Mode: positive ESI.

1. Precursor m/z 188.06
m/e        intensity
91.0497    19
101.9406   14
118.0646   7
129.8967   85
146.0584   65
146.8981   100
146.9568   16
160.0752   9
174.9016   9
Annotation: Likely inorganic or metal-containing ion. This scan alone may not settle the call. tR 7.4 min.

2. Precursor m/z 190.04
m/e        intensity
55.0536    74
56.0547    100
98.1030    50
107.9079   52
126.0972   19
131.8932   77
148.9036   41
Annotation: Likely inorganic or metal-containing ion. This scan alone may not settle the call. tR 7.4 min.

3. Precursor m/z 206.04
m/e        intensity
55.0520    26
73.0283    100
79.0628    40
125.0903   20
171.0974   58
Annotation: Likely inorganic or metal-containing ion. This scan alone may not settle the call. tR 7.4 min.

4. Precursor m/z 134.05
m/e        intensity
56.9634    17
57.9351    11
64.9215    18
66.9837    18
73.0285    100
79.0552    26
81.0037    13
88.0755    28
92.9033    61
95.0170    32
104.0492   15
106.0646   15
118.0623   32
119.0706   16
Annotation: Likely inorganic or metal-containing ion. This scan alone may not settle the call. tR 7.4 min.

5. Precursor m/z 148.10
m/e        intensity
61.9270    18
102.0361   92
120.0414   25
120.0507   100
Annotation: Likely inorganic or metal-containing ion. This scan alone may not settle the call. tR 7.4 min.

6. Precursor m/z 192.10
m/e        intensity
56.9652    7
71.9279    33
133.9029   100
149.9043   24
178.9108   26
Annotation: Likely inorganic or metal-containing ion. This scan alone may not settle the call. tR 7.4 min.

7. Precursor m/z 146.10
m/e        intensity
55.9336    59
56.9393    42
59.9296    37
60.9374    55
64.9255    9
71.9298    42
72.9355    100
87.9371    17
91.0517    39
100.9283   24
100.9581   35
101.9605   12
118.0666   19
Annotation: Likely inorganic or metal-containing ion. This scan alone may not settle the call. tR 7.4 min.

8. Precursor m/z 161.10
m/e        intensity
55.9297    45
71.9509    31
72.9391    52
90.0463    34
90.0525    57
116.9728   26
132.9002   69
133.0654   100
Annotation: Likely inorganic or metal-containing ion. This scan alone may not settle the call. tR 7.4 min.

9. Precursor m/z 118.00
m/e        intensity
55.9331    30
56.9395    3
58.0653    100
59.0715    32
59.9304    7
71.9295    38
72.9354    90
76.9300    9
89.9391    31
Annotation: Likely inorganic or metal-containing ion. tR 7.4 min.

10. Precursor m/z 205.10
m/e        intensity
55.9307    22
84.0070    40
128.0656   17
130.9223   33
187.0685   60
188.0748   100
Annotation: Likely inorganic or metal-containing ion. This scan alone may not settle the call. tR 7.4 min.

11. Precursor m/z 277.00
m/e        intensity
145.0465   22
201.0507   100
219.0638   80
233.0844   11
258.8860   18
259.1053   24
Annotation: Likely inorganic or metal-containing ion. This scan alone may not settle the call. tR 7.4 min.

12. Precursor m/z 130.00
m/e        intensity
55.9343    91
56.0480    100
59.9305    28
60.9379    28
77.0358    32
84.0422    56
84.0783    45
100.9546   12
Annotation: Likely inorganic or metal-containing ion. This scan alone may not settle the call. tR 7.4 min.

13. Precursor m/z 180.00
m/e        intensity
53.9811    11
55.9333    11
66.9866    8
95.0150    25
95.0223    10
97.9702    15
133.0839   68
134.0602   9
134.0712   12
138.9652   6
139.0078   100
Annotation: Reads as calcium adduct ion (CaC6H8N2S+). tR 7.4 min.

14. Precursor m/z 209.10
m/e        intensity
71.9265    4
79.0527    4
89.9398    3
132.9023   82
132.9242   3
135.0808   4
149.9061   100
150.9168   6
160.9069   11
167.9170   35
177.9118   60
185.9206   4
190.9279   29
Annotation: Likely inorganic or metal-containing ion. tR 7.4 min.

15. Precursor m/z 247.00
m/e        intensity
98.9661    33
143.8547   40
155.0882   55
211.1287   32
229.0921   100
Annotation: Likely inorganic or metal-containing ion. This scan alone may not settle the call. tR 7.4 min.

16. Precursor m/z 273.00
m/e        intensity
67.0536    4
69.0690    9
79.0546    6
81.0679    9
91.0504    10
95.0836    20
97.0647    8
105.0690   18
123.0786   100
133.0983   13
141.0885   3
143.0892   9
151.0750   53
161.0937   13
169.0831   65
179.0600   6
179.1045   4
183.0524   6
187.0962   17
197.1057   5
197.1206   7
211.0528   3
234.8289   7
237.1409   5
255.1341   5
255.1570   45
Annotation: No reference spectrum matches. No confident formula. tR 7.4 min.

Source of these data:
Organism: Mus musculus
Acquired on: ABI Sciex 5600 TripleTOF
Preparation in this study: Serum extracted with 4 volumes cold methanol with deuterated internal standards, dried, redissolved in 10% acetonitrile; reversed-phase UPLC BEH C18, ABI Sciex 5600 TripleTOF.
Material: serum
Genotype: Ahr knockout (Ahr-/-)
Treatment: none (chow diet)
Sample: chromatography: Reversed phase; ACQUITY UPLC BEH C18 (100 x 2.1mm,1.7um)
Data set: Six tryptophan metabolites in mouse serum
